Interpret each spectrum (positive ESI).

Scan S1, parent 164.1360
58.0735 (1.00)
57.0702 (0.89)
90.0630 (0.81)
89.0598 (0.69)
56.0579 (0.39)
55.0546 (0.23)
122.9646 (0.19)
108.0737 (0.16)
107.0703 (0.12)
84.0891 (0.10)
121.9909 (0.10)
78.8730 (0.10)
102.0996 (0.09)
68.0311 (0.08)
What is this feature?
Neutral losses: C4H8 to 108.0737. Retention time: 40.1 min.

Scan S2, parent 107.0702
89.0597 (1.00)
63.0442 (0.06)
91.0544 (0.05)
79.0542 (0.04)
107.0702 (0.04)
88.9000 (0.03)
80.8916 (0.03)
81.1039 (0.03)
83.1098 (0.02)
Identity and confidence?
Likely Diethylene glycol, OCCOCCO (C4H10O3, [M+H]+). Likely class: Organooxygen compounds. (p = 0.71). Retention time: 40.0 min.
Annotated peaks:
63.0442: C2H7O2+ loss of C2H4O
89.0597: C4H9O2+ loss of H2O
107.0702: precursor
Structure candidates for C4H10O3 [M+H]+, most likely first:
Diethylene glycol, OCCOCCO: 0.71
none of these: 0.29

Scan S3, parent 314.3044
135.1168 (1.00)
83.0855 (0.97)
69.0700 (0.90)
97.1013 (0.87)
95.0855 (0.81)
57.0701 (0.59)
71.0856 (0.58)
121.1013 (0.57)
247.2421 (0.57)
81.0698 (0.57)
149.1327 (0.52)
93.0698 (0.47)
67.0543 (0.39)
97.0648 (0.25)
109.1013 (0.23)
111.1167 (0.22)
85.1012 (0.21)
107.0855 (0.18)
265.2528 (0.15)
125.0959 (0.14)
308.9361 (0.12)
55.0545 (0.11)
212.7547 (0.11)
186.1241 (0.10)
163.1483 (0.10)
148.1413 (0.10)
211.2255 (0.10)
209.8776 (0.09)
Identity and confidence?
C19H40NO2+; most likely C19H36O2 as [M+NH4]+. No structure assigned. Likely class: Fatty Acyls. (p = 0.72). Retention time: 39.9 min.
Annotated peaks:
55.0545: C4H7+
57.0701: C4H9+
67.0543: C5H7+
69.0700: C5H9+
71.0856: C5H11+
81.0698: C6H9+
83.0855: C6H11+
85.1012: C6H13+
93.0698: C7H9+
95.0855: C7H11+
97.0648: C6H9O+
97.1013: C7H13+
107.0855: C8H11+
109.1013: C8H13+
111.1167: C8H15+
121.1013: C9H13+
125.0959: C8H13O+
135.1168: C10H15+
149.1327: C11H17+
163.1483: C12H19+
247.2421: C18H31+ loss of CH9NO2
265.2528: C18H33O+ loss of CH7NO

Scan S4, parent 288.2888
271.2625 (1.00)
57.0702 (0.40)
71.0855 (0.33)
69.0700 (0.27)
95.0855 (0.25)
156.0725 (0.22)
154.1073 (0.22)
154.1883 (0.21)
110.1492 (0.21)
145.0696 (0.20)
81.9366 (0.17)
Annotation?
C17H38NO2+; most likely C17H34O2 as [M+NH4]+. No structure assigned. (p = 0.70). Retention time: 39.9 min.
Annotated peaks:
57.0702: C4H9+
69.0700: C5H9+
71.0855: C5H11+
95.0855: C7H11+
271.2625: C17H35O2+ loss of NH3
Structure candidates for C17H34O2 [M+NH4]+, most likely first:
FA 17:0, CCCCCCCCCCCCCCCCC(=O)O: 0.47
none of these: 0.53

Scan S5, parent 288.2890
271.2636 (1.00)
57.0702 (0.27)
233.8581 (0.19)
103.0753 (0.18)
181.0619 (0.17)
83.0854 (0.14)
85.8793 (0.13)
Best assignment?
[M+NH4]+ of C17H34O2; a weak lead is FA 17:0, CCCCCCCCCCCCCCCCC(=O)O or something close to it. (p = 0.56). Retention time: 40.1 min.
Annotated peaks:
57.0702: C4H9+
83.0854: C6H11+
103.0753: C5H11O2+
271.2636: C17H35O2+ loss of NH3
Structure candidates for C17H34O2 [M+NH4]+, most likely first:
FA 17:0, CCCCCCCCCCCCCCCCC(=O)O: 0.56
none of these: 0.44

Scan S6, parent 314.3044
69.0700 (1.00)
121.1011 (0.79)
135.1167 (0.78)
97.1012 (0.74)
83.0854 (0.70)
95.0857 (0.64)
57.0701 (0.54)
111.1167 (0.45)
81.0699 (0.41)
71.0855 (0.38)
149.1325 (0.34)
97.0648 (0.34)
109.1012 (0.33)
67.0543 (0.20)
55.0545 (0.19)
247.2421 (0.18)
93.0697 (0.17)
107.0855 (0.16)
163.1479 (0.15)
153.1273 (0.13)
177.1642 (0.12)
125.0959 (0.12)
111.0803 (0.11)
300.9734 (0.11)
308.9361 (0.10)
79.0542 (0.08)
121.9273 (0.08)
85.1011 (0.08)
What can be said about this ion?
C19H40NO2+; most likely C19H36O2 as [M+NH4]+. No structure assigned. Likely class: Fatty Acyls. (p = 0.72). Retention time: 40.0 min.
Annotated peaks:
55.0545: C4H7+
57.0701: C4H9+
67.0543: C5H7+
69.0700: C5H9+
71.0855: C5H11+
79.0542: C6H7+
81.0699: C6H9+
83.0854: C6H11+
85.1011: C6H13+
93.0697: C7H9+
95.0857: C7H11+
97.0648: C6H9O+
97.1012: C7H13+
107.0855: C8H11+
109.1012: C8H13+
111.0803: C7H11O+
111.1167: C8H15+
121.1011: C9H13+
125.0959: C8H13O+
135.1167: C10H15+
149.1325: C11H17+
153.1273: C10H17O+
163.1479: C12H19+
247.2421: C18H31+ loss of CH9NO2

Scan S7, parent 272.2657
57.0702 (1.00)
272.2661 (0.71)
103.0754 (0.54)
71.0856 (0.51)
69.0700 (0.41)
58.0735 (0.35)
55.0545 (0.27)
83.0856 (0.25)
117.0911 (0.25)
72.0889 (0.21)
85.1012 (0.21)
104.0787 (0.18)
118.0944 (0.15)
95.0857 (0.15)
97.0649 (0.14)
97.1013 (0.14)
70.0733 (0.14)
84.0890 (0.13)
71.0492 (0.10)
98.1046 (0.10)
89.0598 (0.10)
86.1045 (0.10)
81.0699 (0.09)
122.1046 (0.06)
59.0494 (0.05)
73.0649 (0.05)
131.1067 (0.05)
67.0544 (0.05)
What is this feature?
C17H35O2+; most likely C17H34O2 as [M+H]+. No structure assigned. Likely class: Fatty Acyls. The selected precursor is its M+1 isotope peak. (p = 0.92). Retention time: 40.1 min.

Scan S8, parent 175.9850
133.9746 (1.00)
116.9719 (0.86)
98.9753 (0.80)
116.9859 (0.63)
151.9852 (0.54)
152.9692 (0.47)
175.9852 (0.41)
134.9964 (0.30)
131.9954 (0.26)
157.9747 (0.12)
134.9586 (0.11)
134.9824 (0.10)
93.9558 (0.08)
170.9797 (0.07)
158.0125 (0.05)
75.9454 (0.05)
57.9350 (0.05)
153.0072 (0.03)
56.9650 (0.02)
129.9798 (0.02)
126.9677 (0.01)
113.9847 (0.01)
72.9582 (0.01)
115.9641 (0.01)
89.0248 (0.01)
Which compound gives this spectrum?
Likely inorganic or metal-containing ion. (p = 0.80). Retention time: 39.9 min.

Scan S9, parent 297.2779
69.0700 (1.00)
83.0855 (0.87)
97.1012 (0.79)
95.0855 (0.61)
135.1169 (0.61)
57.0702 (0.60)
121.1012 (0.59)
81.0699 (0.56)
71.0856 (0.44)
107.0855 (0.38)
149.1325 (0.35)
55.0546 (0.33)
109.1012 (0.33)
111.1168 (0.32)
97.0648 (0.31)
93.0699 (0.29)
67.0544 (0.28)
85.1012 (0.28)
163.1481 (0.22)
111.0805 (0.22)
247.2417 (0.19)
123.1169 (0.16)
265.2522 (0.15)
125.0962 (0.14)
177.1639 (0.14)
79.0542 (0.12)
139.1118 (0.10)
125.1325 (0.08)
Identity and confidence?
Tentatively the lipid FA 18:1 methyl ester (C19H36O2, [M+H]+). (p = 0.65). Retention time: 39.9 min.
Annotated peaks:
55.0546: C4H7+
57.0702: C4H9+
67.0544: C5H7+
69.0700: C5H9+
71.0856: C5H11+
79.0542: C6H7+
81.0699: C6H9+
83.0855: C6H11+
85.1012: C6H13+
93.0699: C7H9+
95.0855: C7H11+
97.0648: C6H9O+
97.1012: C7H13+
107.0855: C8H11+
109.1012: C8H13+
111.0805: C7H11O+
111.1168: C8H15+
121.1012: C9H13+
123.1169: C9H15+
125.0962: C8H13O+
125.1325: C9H17+
135.1169: C10H15+
139.1118: C9H15O+
149.1325: C11H17+
163.1481: C12H19+
247.2417: C18H31+ loss of CH6O2
265.2522: C18H33O+ loss of CH4O

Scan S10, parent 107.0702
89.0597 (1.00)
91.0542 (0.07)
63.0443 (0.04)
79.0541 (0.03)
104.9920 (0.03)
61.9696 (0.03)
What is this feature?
Likely Diethylene glycol, OCCOCCO (C4H10O3, [M+H]+). Likely class: Organooxygen compounds. (p = 0.71). Retention time: 40.1 min.
Annotated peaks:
89.0597: C4H9O2+ loss of H2O
Structure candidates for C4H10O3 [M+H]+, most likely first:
Diethylene glycol, OCCOCCO: 0.71
none of these: 0.29

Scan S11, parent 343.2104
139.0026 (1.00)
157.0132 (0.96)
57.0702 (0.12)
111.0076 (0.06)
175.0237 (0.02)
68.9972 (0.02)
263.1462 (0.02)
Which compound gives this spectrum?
[M+H]+ of C18H30O6; a weak lead is tributyl (Z)-prop-1-ene-1,2,3-tricarboxylate, CCCCOC(=O)C=C(CC(=O)OCCCC)C(=O)OCCCC or something close to it. Likely class: Carboxylic acids and derivatives. (p = 0.53). Retention time: 40.0 min.
Annotated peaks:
57.0702: C4H9+
111.0076: C5H3O3+
157.0132: C6H5O5+

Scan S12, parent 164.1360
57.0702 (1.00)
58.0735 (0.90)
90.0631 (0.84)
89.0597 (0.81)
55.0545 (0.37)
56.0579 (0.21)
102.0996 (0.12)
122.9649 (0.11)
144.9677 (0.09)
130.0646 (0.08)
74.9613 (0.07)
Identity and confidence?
Unknown. Retention time: 40.0 min.

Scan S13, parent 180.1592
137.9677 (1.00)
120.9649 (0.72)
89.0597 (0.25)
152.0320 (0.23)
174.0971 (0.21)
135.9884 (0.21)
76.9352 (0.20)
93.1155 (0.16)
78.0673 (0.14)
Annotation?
Likely inorganic or metal-containing ion. This scan alone may not settle the call. (p = 0.78). Retention time: 39.9 min.

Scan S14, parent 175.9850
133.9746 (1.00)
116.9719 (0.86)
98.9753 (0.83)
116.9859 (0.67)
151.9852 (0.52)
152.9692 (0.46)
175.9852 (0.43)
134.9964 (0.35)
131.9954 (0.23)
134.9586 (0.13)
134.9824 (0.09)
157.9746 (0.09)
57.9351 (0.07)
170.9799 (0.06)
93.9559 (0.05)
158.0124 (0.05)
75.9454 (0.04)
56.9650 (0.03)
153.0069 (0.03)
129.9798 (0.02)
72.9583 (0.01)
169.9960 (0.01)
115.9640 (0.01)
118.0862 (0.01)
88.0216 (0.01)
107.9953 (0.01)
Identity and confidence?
Likely inorganic or metal-containing ion. (p = 0.80). Retention time: 40.1 min.

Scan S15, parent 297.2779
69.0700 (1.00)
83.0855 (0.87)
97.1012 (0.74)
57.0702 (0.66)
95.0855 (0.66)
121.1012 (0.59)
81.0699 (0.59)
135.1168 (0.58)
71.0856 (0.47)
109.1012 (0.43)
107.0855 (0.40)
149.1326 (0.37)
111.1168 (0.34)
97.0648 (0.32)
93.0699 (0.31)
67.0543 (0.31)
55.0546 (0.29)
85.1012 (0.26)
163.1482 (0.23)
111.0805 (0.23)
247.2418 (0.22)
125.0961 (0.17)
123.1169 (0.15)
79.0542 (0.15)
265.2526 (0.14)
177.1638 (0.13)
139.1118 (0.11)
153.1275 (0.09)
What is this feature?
Tentatively the lipid FA 18:1 methyl ester (C19H36O2, [M+H]+). (p = 0.65). Retention time: 40.1 min.
Annotated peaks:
55.0546: C4H7+
57.0702: C4H9+
67.0543: C5H7+
69.0700: C5H9+
71.0856: C5H11+
79.0542: C6H7+
81.0699: C6H9+
83.0855: C6H11+
85.1012: C6H13+
93.0699: C7H9+
95.0855: C7H11+
97.0648: C6H9O+
97.1012: C7H13+
107.0855: C8H11+
109.1012: C8H13+
111.0805: C7H11O+
111.1168: C8H15+
121.1012: C9H13+
123.1169: C9H15+
125.0961: C8H13O+
135.1168: C10H15+
139.1118: C9H15O+
149.1326: C11H17+
153.1275: C10H17O+
163.1482: C12H19+
247.2418: C18H31+ loss of CH6O2
265.2526: C18H33O+ loss of CH4O

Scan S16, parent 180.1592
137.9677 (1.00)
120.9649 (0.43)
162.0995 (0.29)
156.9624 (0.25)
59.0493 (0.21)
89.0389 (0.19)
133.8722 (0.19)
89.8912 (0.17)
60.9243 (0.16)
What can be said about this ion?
Likely inorganic or metal-containing ion. This scan alone may not settle the call. (p = 0.78). Retention time: 40.1 min.

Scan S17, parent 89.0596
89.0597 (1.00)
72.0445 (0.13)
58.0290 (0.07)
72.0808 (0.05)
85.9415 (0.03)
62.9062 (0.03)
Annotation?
Ion formula probably C4H9O2+. Another ion of the same compound would help confirm this. Retention time: 39.9 min.

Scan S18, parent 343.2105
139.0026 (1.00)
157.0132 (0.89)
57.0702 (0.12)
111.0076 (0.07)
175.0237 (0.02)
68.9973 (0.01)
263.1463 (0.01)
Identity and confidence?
[M+H]+ of C18H30O6; a weak lead is tributyl (Z)-prop-1-ene-1,2,3-tricarboxylate, CCCCOC(=O)C=C(CC(=O)OCCCC)C(=O)OCCCC or something close to it. Likely class: Carboxylic acids and derivatives. (p = 0.53). Retention time: 40.1 min.
Annotated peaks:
57.0702: C4H9+
111.0076: C5H3O3+
157.0132: C6H5O5+

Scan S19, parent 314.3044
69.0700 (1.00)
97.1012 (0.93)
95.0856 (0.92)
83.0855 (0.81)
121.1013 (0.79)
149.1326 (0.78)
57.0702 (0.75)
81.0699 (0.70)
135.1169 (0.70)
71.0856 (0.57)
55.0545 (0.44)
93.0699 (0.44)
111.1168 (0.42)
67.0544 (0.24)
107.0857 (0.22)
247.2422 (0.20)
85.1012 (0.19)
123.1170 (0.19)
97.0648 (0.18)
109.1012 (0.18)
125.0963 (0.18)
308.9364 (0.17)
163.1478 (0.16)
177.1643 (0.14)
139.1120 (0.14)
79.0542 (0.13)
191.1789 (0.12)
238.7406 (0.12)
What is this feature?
C19H40NO2+; most likely C19H36O2 as [M+NH4]+. No structure assigned. Likely class: Fatty Acyls. (p = 0.72). Retention time: 40.1 min.
Annotated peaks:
55.0545: C4H7+
57.0702: C4H9+
67.0544: C5H7+
69.0700: C5H9+
71.0856: C5H11+
79.0542: C6H7+
81.0699: C6H9+
83.0855: C6H11+
85.1012: C6H13+
93.0699: C7H9+
95.0856: C7H11+
97.0648: C6H9O+
97.1012: C7H13+
107.0857: C8H11+
109.1012: C8H13+
111.1168: C8H15+
121.1013: C9H13+
123.1170: C9H15+
125.0963: C8H13O+
135.1169: C10H15+
139.1120: C9H15O+
149.1326: C11H17+
163.1478: C12H19+
247.2422: C18H31+ loss of CH9NO2

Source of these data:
Sample origin: Mus musculus
MS platform: Thermo Exactive Plus Orbitrap
Material: bone marrow-derived macrophages
Treatment: LPS
Time: 9 h
Genotype: wild type
Method: HILIC, positive mode
Run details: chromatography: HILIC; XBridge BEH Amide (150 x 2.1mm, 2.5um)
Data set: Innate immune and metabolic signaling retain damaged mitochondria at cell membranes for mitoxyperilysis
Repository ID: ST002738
